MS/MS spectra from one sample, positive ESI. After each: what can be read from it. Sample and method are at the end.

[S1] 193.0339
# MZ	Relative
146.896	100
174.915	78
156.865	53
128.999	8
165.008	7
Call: Reads as inorganic or metal-containing ion. The spectrum may be mixed. Retention 931 s. Energy setting: 35.

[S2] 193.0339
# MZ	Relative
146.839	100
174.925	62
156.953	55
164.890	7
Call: Reads as inorganic or metal-containing ion. The spectrum may be mixed. Retention 958 s. Energy setting: 35.

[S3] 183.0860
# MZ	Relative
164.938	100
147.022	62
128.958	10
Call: Best ion formula, uncertain: C6H15O6+. A better scan would help confirm this. Much of the strong signal is not assigned to this ion. Retention 927 s. Energy setting: 35.

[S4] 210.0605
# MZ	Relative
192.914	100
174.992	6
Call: Ion formula C6H12NO7+; adduct and structure open. A better scan would help confirm this. Much of the strong signal is not assigned to this ion. Retention 926 s. Energy setting: 35.

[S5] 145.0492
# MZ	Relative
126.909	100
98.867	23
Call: Best ion formula, uncertain: C6H9O4+. A better scan would help confirm this. Much of the strong signal is not assigned to this ion. Retention 947 s. Energy setting: 35.

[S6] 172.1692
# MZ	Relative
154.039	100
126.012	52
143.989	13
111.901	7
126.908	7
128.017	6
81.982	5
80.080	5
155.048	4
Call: Best ion formula, uncertain: C10H22NO+. Much of the strong signal is not assigned to this ion. Retention 963 s. Energy setting: 35.

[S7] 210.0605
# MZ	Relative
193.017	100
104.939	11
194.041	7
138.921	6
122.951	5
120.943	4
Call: Ion formula C6H12NO7+; adduct and structure open. A better scan would help confirm this. Much of the strong signal is not assigned to this ion. Retention 941 s. Energy setting: 35.

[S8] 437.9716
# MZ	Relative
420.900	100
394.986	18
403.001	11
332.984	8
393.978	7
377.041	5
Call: Reads as inorganic or metal-containing ion. Retention 934 s. Energy setting: 35.

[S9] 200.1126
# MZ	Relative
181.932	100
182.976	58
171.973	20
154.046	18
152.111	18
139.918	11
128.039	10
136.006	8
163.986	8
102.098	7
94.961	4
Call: Best ion formula, uncertain: C6H18NO6+. Another ion of the same compound would help confirm this. Much of the strong signal is not assigned to this ion. Retention 941 s. Energy setting: 35.

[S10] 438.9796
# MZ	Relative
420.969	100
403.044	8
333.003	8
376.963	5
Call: Reads as inorganic or metal-containing ion. A better scan would help confirm this. Retention 936 s. Energy setting: 35.

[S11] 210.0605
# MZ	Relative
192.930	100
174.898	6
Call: Ion formula C6H12NO7+; adduct and structure open. A better scan would help confirm this. Much of the strong signal is not assigned to this ion. Retention 923 s. Energy setting: 35.

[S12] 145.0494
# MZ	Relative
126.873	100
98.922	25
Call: Best ion formula, uncertain: C6H9O4+. Much of the strong signal is not assigned to this ion. Retention 945 s. Energy setting: 35.

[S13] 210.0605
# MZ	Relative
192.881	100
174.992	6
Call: Ion formula C6H12NO7+; adduct and structure open. A better scan would help confirm this. Much of the strong signal is not assigned to this ion. Retention 925 s. Energy setting: 35.

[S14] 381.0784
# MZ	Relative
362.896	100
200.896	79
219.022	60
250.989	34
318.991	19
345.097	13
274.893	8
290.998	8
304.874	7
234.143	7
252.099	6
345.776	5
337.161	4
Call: Best ion formula, uncertain: C12H22KO11+. Another ion of the same compound would help confirm this. Much of the strong signal is not assigned to this ion. Retention 928 s. Energy setting: 35.

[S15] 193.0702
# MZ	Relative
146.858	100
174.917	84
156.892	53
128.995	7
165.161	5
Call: Best ion formula, uncertain: C7H13O6+. A better scan would help confirm this. Much of the strong signal is not assigned to this ion. The spectrum may be mixed. Retention 939 s. Energy setting: 35.

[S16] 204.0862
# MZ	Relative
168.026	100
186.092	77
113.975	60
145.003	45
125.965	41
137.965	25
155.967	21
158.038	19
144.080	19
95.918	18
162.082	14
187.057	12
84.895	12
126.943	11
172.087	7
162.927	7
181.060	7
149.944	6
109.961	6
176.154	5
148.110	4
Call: Formula: undetermined. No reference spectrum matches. Retention 963 s. Energy setting: 35.

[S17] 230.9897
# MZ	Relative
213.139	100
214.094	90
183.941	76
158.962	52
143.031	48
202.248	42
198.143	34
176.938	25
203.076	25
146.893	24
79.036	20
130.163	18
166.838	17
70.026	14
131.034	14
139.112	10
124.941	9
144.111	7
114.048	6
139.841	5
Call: Best ion formula, uncertain: C6H8KO7+. Another ion of the same compound would help confirm this. Much of the strong signal is not assigned to this ion. Retention 925 s. Energy setting: 35.

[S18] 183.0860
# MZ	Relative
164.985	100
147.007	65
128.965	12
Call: Reads as inorganic or metal-containing ion. A better scan would help confirm this. The spectrum may be mixed. Retention 950 s. Energy setting: 35.

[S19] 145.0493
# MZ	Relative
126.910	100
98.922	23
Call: Best ion formula, uncertain: C6H9O4+. Much of the strong signal is not assigned to this ion. Retention 944 s. Energy setting: 35.

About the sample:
Listed for the study as a whole: Petroselinum crispum, blank sample
MS platform: LTQ-FT (Thermo Fisher Scientific)
Sample metadata: treatment: greenhouse grown; organism: Petroselinum crispum; cultivar: Paramount; tissue: shoot
Data set: LC-MS analysis of parsley
